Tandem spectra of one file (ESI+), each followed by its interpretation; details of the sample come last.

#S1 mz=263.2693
STRONG (above 15% of base peak):
132.1385 [C7H18NO+ (loss of C7H17NO)]
WEAK (below 15%):
104.9923 / 245.1541
ID: Best ion formula, uncertain: C14H35N2O2+. Retention time: 804 s.

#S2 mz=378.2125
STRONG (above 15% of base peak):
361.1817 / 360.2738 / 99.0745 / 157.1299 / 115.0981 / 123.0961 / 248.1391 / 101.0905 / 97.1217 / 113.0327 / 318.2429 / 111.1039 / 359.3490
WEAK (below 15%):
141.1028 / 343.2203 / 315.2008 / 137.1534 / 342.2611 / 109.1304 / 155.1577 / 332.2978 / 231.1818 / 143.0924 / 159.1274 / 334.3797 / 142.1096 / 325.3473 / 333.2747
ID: Best ion formula, uncertain: C17H32NO8+. This scan alone may not settle the call. Retention time: 807 s.

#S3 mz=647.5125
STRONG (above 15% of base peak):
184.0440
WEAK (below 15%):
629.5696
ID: Best ion formula, uncertain: C35H72N2O6P+. This scan alone may not settle the call. Retention time: 821 s.

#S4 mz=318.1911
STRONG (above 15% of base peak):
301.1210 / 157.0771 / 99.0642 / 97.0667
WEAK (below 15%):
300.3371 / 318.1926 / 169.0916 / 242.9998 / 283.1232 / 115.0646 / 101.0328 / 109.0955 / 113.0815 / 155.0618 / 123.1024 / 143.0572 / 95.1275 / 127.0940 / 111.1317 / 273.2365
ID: Ion formula C15H28NO6+; adduct and structure open. This scan alone may not settle the call. Much of the strong signal is not assigned to this ion. Retention time: 826 s.

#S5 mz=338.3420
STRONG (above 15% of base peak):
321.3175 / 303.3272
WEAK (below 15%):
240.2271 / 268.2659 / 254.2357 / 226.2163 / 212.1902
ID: Ion formula C22H44NO+; adduct and structure open. This scan alone may not settle the call. Retention time: 837 s.

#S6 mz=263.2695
STRONG (above 15% of base peak):
132.1385 [C7H18NO+ (loss of C7H17NO)]
WEAK (below 15%):
104.9924 / 245.1546
ID: Best ion formula, uncertain: C14H35N2O2+. Retention time: 840 s.

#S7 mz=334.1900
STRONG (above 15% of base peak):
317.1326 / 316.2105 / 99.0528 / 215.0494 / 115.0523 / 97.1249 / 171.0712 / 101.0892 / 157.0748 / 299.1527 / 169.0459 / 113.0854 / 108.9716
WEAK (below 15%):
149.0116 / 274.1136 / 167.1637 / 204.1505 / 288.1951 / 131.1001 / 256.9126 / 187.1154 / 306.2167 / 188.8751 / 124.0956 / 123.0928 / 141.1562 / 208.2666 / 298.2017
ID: Mass differences fit H2O + NH3 to 299.1527. Retention time: 846 s.

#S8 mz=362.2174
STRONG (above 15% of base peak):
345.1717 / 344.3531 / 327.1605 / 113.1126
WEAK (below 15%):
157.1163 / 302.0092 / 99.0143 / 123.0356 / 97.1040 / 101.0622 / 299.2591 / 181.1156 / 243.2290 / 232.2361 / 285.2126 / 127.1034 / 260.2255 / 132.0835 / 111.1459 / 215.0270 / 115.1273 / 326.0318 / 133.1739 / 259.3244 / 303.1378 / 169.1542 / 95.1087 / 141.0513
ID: Ion formula C17H32NO7+; adduct and structure open. This scan alone may not settle the call. Retention time: 856 s.

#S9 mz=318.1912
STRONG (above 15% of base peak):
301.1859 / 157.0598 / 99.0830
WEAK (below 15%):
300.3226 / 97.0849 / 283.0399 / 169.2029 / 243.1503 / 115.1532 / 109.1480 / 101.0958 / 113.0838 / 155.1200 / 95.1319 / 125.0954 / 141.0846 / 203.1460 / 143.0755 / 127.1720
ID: Best ion formula, uncertain: C15H28NO6+. This scan alone may not settle the call. Retention time: 860 s.

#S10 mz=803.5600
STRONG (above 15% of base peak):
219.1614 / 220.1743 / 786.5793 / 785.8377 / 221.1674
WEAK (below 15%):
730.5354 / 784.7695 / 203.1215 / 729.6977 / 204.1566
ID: Best ion formula, uncertain: C48H73N4O6+. What was isolated is the M+2 isotope of that ion. Retention time: 868 s.

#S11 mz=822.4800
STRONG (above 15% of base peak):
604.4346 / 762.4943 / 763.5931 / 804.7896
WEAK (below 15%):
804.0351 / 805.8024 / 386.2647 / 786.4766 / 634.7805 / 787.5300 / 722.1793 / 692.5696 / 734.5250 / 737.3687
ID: Best ion formula, uncertain: C48H69KN3O6+. Another ion of the same compound would help confirm this. Retention time: 872 s.

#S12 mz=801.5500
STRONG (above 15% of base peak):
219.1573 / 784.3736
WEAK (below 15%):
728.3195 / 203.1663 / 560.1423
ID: [M+NH4]+ of C48H69N3O6; a weak lead is Irganox 3114, CC(C)(C)c1cc(Cn2c(=O)n(Cc3cc(C(C)(C)C)c(O)c(C(C)(C)C)c3)c(=O)n(Cc3cc(C(C)(C)C)c(O)c(C(C)(C)C)c3)c2=O)cc(C(C)(C)C)c1O or something close to it. This scan alone may not settle the call. Retention time: 876 s.
Chance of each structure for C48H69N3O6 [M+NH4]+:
  0.28 Irganox 3114, CC(C)(C)c1cc(Cn2c(=O)n(Cc3cc(C(C)(C)C)c(O)c(C(C)(C)C)c3)c(=O)n(Cc3cc(C(C)(C)C)c(O)c(C(C)(C)C)c3)c2=O)cc(C(C)(C)C)c1O
  0.72 none of these

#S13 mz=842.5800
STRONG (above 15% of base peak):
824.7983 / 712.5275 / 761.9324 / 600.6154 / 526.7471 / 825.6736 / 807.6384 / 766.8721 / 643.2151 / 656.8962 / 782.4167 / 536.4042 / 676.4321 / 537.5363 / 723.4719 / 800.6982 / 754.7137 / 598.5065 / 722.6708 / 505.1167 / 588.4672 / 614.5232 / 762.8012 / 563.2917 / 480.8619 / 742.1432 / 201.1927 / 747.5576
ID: Best ion formula, uncertain: C50H76N5O6+. Another ion of the same compound would help confirm this. Retention time: 876 s.

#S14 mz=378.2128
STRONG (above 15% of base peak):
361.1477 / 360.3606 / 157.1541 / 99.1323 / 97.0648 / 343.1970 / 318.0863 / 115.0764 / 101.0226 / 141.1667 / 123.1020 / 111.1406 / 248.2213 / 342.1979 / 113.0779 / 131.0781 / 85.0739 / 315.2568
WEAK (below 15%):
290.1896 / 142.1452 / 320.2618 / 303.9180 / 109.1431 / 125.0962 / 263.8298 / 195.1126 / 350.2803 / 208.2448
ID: Small ions: 125.0962 C8H13O+, 101.0226 C4H5O3+. Retention time: 877 s.

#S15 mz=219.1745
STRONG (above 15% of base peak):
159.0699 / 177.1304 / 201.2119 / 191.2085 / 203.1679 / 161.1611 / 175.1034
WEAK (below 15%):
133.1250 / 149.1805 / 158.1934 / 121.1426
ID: Best ion formula, uncertain: C15H23O+. This scan alone may not settle the call. Much of the strong signal is not assigned to this ion. Retention time: 879 s.

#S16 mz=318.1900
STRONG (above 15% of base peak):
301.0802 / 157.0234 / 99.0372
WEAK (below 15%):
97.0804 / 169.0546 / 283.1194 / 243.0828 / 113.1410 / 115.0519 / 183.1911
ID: Ion formula C15H28NO6+; adduct and structure open. This scan alone may not settle the call. Much of the strong signal is not assigned to this ion. Retention time: 882 s.

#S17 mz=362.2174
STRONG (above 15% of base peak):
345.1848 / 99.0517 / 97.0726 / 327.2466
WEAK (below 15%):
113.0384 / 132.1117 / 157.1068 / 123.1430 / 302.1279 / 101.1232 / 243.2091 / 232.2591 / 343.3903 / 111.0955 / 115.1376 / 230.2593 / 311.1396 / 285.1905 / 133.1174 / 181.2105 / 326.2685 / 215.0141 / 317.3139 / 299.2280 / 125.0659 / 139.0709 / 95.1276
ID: Ion formula C17H32NO7+; adduct and structure open. This scan alone may not settle the call. Retention time: 885 s.

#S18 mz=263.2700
STRONG (above 15% of base peak):
132.1384 [C7H18NO+ (loss of C7H17NO)]
WEAK (below 15%):
104.9923 / 245.1538
ID: Best ion formula, uncertain: C14H35N2O2+. Retention time: 889 s.

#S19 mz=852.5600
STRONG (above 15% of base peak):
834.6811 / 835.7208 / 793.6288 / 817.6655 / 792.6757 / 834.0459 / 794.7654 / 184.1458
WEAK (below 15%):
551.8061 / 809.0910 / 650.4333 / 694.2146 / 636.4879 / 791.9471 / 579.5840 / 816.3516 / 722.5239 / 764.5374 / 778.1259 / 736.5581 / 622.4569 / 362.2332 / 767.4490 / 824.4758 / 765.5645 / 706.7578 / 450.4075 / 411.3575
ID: Best ion formula, uncertain: C48H79NNaO10+. Another ion of the same compound would help confirm this. Retention time: 912 s.

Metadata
MS platform: LTQ Velos ETD
Study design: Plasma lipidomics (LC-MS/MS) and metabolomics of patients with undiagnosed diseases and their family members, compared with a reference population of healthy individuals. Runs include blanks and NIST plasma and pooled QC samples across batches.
Run type: pooled QC
Method: LC-MS/MS lipidomics, positive mode
Study: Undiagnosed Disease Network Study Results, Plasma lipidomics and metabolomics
